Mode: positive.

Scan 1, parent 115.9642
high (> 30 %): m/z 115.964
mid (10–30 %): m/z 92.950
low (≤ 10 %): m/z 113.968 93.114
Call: Reads as inorganic or metal-containing ion. This scan alone may not settle the call. Retention 10.7 min.

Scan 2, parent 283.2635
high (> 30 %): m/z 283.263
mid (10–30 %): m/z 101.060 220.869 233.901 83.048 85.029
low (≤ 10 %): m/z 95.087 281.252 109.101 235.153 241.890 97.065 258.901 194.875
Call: Ion formula C18H35O2+; adduct and structure open. Retention 10.5 min.

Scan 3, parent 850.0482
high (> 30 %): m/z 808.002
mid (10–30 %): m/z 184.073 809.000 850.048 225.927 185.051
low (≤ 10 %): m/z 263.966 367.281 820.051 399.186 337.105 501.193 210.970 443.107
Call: Mass differences fit C3H6 to 808.002. Formula: undetermined. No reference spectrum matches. Retention 10.2 min.

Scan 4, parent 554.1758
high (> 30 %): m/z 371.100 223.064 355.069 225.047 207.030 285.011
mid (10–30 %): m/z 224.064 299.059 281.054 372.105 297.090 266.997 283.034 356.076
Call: Formula: undetermined. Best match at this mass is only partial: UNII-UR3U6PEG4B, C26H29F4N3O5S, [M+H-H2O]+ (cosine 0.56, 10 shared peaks). Retention 10.6 min.

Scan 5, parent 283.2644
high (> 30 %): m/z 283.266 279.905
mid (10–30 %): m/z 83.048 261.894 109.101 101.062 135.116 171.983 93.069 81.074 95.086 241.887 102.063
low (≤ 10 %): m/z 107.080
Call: By mass alone: 109.101 C8H13+. Formula: undetermined. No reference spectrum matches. Retention 10.5 min.

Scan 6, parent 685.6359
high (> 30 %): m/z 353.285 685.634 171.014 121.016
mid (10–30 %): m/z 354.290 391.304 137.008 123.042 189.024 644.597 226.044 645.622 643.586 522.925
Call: Mass differences fit C3H6 to 643.586. Formula: undetermined. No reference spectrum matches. Retention 10.6 min.

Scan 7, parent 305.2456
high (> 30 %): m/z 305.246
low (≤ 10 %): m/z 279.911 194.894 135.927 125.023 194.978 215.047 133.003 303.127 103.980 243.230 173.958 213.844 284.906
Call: Ion formula probably C20H33O2+. This scan alone may not settle the call. Retention 10.0 min.

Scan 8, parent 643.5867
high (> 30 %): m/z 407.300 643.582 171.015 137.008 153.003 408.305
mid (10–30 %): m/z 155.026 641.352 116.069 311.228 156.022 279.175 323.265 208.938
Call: Ion formula C38H76N4NaO2+; adduct and structure open. This ion alone may not settle the call. Some main peaks are unassigned, so the spectrum may be mixed. Retention 9.9 min.

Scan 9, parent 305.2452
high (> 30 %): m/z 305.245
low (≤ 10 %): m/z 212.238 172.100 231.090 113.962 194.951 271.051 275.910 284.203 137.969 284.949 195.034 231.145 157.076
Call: Ion formula probably C18H34NaO2+. This ion alone may not settle the call. Retention 10.0 min.

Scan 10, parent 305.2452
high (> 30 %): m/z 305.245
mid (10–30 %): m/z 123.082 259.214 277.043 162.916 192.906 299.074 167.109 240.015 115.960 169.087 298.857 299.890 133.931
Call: Ion formula C18H34NaO2+; adduct and structure open. This ion alone may not settle the call. Some main peaks are unassigned, so the spectrum may be mixed. Retention 10.6 min.

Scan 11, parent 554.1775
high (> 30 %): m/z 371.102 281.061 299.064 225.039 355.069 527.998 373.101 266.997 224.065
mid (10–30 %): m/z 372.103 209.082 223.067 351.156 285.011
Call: Reads as siloxane background ion. This scan alone may not settle the call. Retention 10.2 min.

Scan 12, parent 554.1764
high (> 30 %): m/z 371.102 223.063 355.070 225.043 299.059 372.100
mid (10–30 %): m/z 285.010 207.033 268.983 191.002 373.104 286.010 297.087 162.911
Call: Reads as siloxane background ion. Retention 10.6 min.

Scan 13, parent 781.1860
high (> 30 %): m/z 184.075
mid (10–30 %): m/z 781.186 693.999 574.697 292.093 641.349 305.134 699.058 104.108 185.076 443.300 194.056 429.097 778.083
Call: Formula: undetermined. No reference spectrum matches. Retention 10.4 min.

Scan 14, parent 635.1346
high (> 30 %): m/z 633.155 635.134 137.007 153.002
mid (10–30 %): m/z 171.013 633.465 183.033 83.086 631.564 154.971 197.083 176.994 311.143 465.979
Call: By mass alone: 83.086 C6H11+. Formula: undetermined. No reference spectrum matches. Retention 10.4 min.

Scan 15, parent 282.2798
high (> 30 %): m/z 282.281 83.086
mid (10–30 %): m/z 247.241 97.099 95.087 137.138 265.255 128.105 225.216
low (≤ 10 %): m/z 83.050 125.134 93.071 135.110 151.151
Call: Ion formula probably C18H36NO+. Retention 10.0 min.

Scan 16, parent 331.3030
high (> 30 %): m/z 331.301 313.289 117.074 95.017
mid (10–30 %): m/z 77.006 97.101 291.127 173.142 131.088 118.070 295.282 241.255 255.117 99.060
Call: Mass differences fit 2 H2O to 295.282. By mass alone: 97.101 C7H13+. Formula: undetermined. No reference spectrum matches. Retention 10.4 min.

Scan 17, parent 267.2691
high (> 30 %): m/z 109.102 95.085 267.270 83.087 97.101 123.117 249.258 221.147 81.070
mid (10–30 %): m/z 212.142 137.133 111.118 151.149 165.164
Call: Mass differences fit H2O to 249.258. By mass alone: 165.164 C12H21+, 151.149 C11H19+, 137.133 C10H17+, 123.117 C9H15+, 97.101 C7H13+, 95.085 C7H11+, 81.070 C6H9+. Formula: undetermined. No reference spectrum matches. Retention 10.1 min.

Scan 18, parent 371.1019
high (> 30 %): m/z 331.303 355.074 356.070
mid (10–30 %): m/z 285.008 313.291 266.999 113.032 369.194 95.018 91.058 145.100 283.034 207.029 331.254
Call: Ion formula probably C20H20O5P+. Possibly formed in the source. Some main peaks are unassigned, so the spectrum may be mixed. Retention 10.6 min.

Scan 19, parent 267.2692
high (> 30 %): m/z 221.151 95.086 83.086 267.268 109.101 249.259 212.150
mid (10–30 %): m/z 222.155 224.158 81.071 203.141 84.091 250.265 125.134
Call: Ion formula C18H35O+; adduct and structure open. This scan alone may not settle the call. Retention 9.9 min.

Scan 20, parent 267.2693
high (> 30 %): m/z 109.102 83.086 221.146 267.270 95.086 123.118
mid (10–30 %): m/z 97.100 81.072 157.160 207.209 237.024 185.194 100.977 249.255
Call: Ion formula C18H35O+; adduct and structure open. Retention 10.0 min.

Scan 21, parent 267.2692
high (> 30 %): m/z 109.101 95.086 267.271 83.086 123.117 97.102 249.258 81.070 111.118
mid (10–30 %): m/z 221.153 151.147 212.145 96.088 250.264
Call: Mass differences fit H2O to 249.258. Tentative formulas, best first: C18H35O+, score 0.92. If C18H35O+: fragments: 249.258 C18H33+, 123.117 C9H15+, 111.118 C8H15+, 109.101 C8H13+, 95.086 C7H11+, 83.086 C6H11+, 81.070 C6H9+. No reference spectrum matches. Retention 10.2 min.

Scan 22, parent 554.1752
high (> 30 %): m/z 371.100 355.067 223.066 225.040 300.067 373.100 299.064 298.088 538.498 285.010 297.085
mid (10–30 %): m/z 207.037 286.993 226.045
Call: Reads as siloxane background ion. This scan alone may not settle the call. Retention 10.5 min.

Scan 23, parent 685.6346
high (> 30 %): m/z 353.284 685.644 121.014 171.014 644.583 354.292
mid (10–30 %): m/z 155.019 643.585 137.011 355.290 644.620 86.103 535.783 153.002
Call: Mass differences fit C3H6 to 643.585. Formula: undetermined. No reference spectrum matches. Retention 10.5 min.

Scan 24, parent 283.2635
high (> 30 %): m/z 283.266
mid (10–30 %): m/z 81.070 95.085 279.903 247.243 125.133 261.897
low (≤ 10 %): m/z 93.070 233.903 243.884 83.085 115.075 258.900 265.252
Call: Mass differences fit H2O to 265.252, 2 H2O to 247.243. By mass alone: 125.133 C9H17+, 95.085 C7H11+, 83.085 C6H11+, 81.070 C6H9+. Formula: undetermined. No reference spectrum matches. Retention 10.5 min.

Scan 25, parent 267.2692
high (> 30 %): m/z 95.086 [C7H11+] 109.102 [C8H13+] 83.087 81.070 [C6H9+] 267.269 [C18H35O+ precursor] 249.258 [C18H33+ loss of H2O] 123.118 221.147 97.103 111.118 [C8H15+]
mid (10–30 %): m/z 137.135 185.191 250.265 165.163 [C12H21+]
Call: Ion formula C18H35O+; adduct and structure open. This scan alone may not settle the call. Retention 10.1 min.

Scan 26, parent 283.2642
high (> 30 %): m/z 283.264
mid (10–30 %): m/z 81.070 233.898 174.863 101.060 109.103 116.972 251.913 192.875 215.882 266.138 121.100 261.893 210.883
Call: Ion formula probably C18H35O2+. Some main peaks are unassigned, so the spectrum may be mixed. Retention 10.6 min.

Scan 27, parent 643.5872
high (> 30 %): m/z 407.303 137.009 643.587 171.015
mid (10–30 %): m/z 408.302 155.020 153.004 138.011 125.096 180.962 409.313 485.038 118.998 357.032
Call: Ion formula probably C38H76N4NaO2+. This ion alone may not settle the call. Some main peaks are unassigned, so the spectrum may be mixed. Retention 10.0 min.

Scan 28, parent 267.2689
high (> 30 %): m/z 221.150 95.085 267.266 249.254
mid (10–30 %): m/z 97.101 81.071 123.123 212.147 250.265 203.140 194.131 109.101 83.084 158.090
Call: Ion formula probably C18H35O+. Some main peaks are unassigned, so the spectrum may be mixed. Retention 9.9 min.

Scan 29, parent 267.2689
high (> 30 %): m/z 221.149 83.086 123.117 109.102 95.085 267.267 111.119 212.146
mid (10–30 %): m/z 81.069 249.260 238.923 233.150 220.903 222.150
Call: Ion formula C18H35O+; adduct and structure open. This scan alone may not settle the call. Retention 10.0 min.

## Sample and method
Acquired on: maXis 4G
Run type: blank
Title: Nobel twin study blood plasma
MassIVE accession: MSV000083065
